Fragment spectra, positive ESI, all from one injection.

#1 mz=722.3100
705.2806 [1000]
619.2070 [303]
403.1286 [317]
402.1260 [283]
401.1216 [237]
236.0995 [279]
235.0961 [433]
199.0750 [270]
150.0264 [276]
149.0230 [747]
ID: Formula candidates: C38H48N3O9S+ (91% of fragment height). tR 16.8 min.

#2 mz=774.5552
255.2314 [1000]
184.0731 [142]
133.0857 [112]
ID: [M+NH4]+ of C38H76O14; a weak lead is CCCCCCCCCCCCCC(=O)OCCOCCOCCOCCOCCOCCOCCOCCOCCOCCOCCOCCO or something close to it. Confidence 0.51. tR 16.8 min.
Peak formulas, by exact mass: 133.0857: C6H13O3+; 184.0731: C9H12O4+•; 255.2314: C16H31O2+
Candidates for C38H76O14 [M+NH4]+, with the chance of each: CCCCCCCCCCCCCC(=O)OCCOCCOCCOCCOCCOCCOCCOCCOCCOCCOCCOCCO (51%); none of these (49%)

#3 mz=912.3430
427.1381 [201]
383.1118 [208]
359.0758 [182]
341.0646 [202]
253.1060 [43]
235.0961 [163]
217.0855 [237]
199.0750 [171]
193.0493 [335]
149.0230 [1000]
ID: Likely formula C49H50O16 ([M+NH4]+, ion C49H54NO16+). Confidence 0.84. tR 16.9 min.
Peak formulas, by exact mass: 149.0230: C8H5O3+; 193.0493: C10H9O4+; 199.0750: C13H11O2+; 217.0855: C13H13O3+; 235.0961: C13H15O4+; 253.1060: C13H17O5+; 341.0646: C18H13O7+; 359.0758: C18H15O8+; 383.1118: C21H19O7+; 427.1381: C23H23O8+

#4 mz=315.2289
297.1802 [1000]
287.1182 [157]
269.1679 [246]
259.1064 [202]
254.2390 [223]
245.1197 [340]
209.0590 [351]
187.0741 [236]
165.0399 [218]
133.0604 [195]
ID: Tentative composition C19H32NaO2+. A better scan would help confirm this. Much of the strong signal is not assigned to this ion. tR 17.0 min.

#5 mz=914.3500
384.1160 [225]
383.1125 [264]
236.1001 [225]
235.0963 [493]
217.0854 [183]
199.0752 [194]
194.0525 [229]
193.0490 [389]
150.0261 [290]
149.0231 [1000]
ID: Tentative composition C49H54NO16+. The selected precursor is its M+2 isotope peak. Confidence 0.69. tR 17.1 min.

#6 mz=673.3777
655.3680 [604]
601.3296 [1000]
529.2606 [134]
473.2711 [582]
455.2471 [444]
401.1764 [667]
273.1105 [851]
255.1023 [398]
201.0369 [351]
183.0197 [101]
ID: Tentative composition C34H57O13+. A better scan would help confirm this. tR 17.1 min.

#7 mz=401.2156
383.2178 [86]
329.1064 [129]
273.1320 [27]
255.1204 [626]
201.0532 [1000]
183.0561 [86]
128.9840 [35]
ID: Ion formula C20H33O8+; adduct and structure open. A better scan would help confirm this. tR 17.1 min.

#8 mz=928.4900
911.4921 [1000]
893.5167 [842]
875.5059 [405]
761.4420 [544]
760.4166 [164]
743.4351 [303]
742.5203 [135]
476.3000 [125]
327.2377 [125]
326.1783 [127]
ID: Tentative composition C57H68NO10+. The selected precursor is its M+2 isotope peak. tR 17.3 min.

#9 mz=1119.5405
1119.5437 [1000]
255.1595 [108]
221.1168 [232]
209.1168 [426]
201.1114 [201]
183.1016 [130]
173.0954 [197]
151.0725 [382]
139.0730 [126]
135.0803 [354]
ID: Small ions: 135.0803 C9H11O+. tR 17.5 min.

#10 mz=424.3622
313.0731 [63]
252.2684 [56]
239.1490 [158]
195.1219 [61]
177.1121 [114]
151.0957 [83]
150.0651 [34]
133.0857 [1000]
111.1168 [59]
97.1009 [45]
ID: [M+NH4]+ of C22H46O6; probably Laureth-5, CCCCCCCCCCCCOCCOCCOCCOCCOCCO or a near isomer. Class: Organooxygen compounds. Confidence 0.74. tR 17.7 min.
Peak formulas, by exact mass: 97.1009: C7H13+; 111.1168: C8H15+; 151.0957: C6H15O4+; 195.1219: C8H19O5+; 239.1490: C10H23O6+
Candidates for C22H46O6 [M+NH4]+, with the chance of each: Laureth-5, CCCCCCCCCCCCOCCOCCOCCOCCOCCO (74%); none of these (26%)

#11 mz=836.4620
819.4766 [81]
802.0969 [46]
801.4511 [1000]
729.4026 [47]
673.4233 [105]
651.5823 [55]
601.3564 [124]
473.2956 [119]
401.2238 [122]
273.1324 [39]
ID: Tentative composition C40H70NO17+. A better scan would help confirm this. Confidence 0.80. tR 17.7 min.
Peak formulas, by exact mass: 473.2956: C21H45O11+; 601.3564: C31H53O11+; 729.4026: C37H61O14+; 801.4511: C40H67NO15+•

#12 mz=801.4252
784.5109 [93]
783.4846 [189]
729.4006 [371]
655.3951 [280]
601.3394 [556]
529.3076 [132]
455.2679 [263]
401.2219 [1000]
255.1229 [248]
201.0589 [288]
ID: Tentative composition C40H65O16+. A better scan would help confirm this. tR 17.8 min.

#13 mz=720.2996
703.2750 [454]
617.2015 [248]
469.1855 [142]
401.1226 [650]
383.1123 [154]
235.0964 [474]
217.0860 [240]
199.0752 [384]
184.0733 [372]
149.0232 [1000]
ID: Mass differences fit NH3 to 703.2750. Formula candidates: C39H46NO12+ (94% of fragment height); C31H50N3O14S+ (100% of fragment height). Top candidate: [M+NH4]+ of C39H42O12. Assuming C39H46NO12+: assigned ions: 703.2750 C39H43O12+, 617.2015 C34H33O11+, 469.1855 C26H29O8+, 401.1226 C21H21O8+, 383.1123 C21H19O7+, 235.0964 C13H15O4+, 217.0860 C13H13O3+, 199.0752 C13H11O2+, 149.0232 C8H5O3+. tR 18.0 min.

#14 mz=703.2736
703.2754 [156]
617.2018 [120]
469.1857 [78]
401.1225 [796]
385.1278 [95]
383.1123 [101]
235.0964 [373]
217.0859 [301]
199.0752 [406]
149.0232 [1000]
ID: Formula candidates: C39H43O12+ (100% of fragment height). Top candidate: [M+H]+ of C39H42O12. Assuming C39H43O12+: fragment formulas: 617.2018 C34H33O11+, 469.1857 C26H29O8+, 401.1225 C21H21O8+, 385.1278 C21H21O7+, 383.1123 C21H19O7+, 235.0964 C13H15O4+, 217.0859 C13H13O3+, 199.0752 C13H11O2+, 149.0232 C8H5O3+. tR 18.0 min.

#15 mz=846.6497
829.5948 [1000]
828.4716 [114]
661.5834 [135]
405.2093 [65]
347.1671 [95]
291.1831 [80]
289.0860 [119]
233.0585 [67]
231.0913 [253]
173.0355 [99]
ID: Tentative composition C43H92NO14+. A better scan would help confirm this. Much of the strong signal is not assigned to this ion. tR 18.0 min.

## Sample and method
Source: Homo sapiens
Mass spectrometer: LTQ Orbitrap Velos
Study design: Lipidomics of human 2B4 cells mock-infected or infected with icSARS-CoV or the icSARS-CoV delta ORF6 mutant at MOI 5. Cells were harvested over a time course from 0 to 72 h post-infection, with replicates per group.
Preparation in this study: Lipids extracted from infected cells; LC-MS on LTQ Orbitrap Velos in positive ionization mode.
Sample: material: cells; dose: MOI 5; method: lipidomics, positive ionization, LTQ Orbitrap Velos; treatment: icSARS-CoV infection; time: 48 h post-infection; strain: 2B4
Title: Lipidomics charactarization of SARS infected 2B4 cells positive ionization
